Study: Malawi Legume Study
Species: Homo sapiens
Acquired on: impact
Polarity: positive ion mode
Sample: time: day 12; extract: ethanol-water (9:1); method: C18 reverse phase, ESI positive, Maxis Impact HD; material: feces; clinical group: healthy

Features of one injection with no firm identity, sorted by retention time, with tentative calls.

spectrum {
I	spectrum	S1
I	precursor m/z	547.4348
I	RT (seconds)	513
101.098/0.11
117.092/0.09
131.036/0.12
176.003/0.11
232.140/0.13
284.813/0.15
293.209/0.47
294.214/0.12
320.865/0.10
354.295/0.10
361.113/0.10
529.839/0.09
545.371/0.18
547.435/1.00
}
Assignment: By mass alone: 117.092 C6H13O2+.

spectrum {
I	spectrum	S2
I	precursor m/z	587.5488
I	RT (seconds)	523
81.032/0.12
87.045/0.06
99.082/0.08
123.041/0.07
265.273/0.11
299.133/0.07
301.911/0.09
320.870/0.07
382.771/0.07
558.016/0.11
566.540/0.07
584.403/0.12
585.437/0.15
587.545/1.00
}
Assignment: Ion formula probably C36H72N2NaO2+. Another ion of the same compound would help confirm this.

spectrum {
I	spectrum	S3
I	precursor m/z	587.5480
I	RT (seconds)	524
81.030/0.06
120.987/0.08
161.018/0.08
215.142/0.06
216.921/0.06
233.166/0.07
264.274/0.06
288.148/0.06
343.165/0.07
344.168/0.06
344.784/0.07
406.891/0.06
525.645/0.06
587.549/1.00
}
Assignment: Ion formula probably C36H72N2NaO2+. Another ion of the same compound would help confirm this.
